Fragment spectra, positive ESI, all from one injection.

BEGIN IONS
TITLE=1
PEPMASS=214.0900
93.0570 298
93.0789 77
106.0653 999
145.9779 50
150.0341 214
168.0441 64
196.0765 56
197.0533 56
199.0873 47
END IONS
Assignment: Ion C10H16NO2S+, likely [M+H]+ of C10H15NO2S; structure open. This scan alone may not settle the call. Eluted at 3.0 min.
Peak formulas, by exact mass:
- 93.0570 C6H7N+•
- 106.0653 C7H8N+

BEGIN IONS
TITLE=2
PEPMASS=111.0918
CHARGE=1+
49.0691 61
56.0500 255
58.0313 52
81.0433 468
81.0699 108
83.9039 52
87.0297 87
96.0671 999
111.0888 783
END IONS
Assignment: Fragments with one fitting formula: 81.0699 C6H9+, 56.0500 C3H6N+. No confident formula. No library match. Eluted at 3.0 min.

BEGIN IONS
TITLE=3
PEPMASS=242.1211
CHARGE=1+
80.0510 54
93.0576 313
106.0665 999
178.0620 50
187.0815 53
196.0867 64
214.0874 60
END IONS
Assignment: Tentative composition C12H20NO2S+. This scan alone may not settle the call. Eluted at 3.0 min.

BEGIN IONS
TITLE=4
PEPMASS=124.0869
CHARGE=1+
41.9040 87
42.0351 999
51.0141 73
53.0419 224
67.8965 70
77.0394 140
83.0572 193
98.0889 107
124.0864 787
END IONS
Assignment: Tentative composition C6H10N3+. Eluted at 3.1 min.

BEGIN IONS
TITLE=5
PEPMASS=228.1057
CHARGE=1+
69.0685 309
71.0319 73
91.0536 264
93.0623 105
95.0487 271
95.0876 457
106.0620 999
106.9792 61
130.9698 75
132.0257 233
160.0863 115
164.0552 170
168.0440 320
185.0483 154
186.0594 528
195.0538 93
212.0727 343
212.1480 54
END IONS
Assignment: Tentative composition C11H18NO2S+. This scan alone may not settle the call. Much of the strong signal is not assigned to this ion. Eluted at 3.2 min.

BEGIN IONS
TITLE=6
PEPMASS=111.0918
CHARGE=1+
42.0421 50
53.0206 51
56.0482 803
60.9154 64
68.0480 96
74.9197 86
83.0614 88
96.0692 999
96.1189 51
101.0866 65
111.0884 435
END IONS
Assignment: The ion is C6H11N2+. This scan alone may not settle the call. Eluted at 3.2 min.

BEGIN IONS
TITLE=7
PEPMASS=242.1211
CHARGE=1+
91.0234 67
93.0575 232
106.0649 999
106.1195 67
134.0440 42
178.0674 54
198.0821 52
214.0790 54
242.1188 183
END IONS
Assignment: Fragments with one fitting formula: 106.0649 C7H8N+. Formula candidates: C12H20NO2S+ 0.11. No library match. Eluted at 3.2 min.

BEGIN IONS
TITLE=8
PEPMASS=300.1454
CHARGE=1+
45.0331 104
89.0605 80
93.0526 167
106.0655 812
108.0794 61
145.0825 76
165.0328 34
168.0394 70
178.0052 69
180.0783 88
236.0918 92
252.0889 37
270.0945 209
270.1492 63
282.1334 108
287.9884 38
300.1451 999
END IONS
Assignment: Losses from the precursor: H2O to 282.1334. Formula candidates: C14H22NO6+ 0.69. Top candidate: [M+H]+ of C14H21NO6. If C14H22NO6+: fragment formulas: 282.1334 C14H20NO5+, 236.0918 C12H14NO4+, 106.0655 C7H8N+, 89.0605 C4H9O2+, 45.0331 C2H5O+. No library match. Eluted at 3.3 min.

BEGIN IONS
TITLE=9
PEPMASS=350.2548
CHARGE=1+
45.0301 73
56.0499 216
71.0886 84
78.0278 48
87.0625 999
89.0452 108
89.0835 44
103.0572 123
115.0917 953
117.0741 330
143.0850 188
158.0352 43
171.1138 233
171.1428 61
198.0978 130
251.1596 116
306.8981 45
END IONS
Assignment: Fragments with one fitting formula: 143.0850 C11H11+, 56.0499 C3H6N+. No confident formula. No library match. Eluted at 3.3 min.

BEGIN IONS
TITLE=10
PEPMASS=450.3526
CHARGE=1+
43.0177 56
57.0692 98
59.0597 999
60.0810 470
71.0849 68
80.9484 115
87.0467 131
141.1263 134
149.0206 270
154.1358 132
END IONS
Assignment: Fragments with one fitting formula: 71.0849 C5H11+, 60.0810 C3H10N+, 59.0597 C2H7N2+, 57.0692 C4H9+, 43.0177 C2H3O+. No confident formula. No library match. Eluted at 3.3 min.

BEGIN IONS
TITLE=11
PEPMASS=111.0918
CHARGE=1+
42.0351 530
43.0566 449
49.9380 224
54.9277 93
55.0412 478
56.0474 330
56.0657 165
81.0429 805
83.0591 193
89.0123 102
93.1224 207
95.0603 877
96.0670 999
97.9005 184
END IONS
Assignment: The ion is C6H11N2+. Eluted at 3.3 min.

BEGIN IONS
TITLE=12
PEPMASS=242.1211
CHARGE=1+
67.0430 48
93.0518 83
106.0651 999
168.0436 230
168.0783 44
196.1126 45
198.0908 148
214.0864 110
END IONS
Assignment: Tentative composition C12H20NO2S+. The call may need more than this one scan. Eluted at 3.3 min.
Peak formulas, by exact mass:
- 106.0651 C7H8N+

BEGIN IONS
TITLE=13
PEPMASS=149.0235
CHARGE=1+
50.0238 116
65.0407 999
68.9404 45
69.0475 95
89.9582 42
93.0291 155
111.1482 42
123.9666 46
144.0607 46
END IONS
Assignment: Tentative composition C8H5O3+. Much of the strong signal is not assigned to this ion. Eluted at 3.4 min.

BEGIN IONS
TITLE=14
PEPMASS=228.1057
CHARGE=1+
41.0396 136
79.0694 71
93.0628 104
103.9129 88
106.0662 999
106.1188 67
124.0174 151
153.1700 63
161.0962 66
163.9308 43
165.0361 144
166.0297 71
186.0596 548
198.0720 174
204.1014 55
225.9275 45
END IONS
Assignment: Tentative composition C11H18NO2S+. This scan alone may not settle the call. Eluted at 3.4 min.

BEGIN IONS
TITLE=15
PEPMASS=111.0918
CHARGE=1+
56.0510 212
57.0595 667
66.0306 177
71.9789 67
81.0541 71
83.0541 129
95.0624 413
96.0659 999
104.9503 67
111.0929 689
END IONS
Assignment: The ion is C6H11N2+. This scan alone may not settle the call. Much of the strong signal is not assigned to this ion. Eluted at 3.5 min.

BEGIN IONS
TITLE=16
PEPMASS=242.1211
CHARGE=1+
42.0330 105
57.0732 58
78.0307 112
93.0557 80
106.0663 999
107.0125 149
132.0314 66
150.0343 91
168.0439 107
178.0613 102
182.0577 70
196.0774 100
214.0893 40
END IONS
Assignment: Tentative composition C12H20NO2S+. The call may need more than this one scan. Eluted at 3.5 min.

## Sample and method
Source: Mus musculus
Method: Q-TOF positive mode, MS/MS, CSH column
Title: Metabolomics Workbench ST000321 - GNPS - Effects of LGG on current drinkers gut metabolism
Keywords: Metabolomics Workbench, ST000321, Metabolomics
